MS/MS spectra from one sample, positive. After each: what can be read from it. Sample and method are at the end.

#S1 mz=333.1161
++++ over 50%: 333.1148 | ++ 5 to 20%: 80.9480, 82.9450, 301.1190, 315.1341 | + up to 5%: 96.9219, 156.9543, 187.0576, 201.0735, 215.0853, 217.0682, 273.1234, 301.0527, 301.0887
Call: Probably not a sample metabolite as such: calcium adduct ion, CaC12H25N2O4S+. Estimated probability 0.55. Retention 0.7 min.

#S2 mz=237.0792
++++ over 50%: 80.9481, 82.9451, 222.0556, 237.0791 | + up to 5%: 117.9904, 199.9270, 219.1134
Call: Best ion formula, uncertain: C9H17O5S+. This ion alone may not settle the call. Retention 0.7 min.

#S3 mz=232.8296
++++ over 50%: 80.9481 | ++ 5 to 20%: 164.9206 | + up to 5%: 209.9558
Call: Likely inorganic or metal-containing ion. Estimated probability 0.80. Retention 0.7 min.

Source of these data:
Source given for the study: environmental samples
Mass spectrometer: Q Exactive
Study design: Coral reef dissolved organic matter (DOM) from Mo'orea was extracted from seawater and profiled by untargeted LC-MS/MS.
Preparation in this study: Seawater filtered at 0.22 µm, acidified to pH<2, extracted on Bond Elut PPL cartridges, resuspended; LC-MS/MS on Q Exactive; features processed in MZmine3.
Setting: coral reef, Mo'orea
Material: seawater DOM (PPL extract)
Method: Q Exactive LC-MS/MS, PPL extract
Study: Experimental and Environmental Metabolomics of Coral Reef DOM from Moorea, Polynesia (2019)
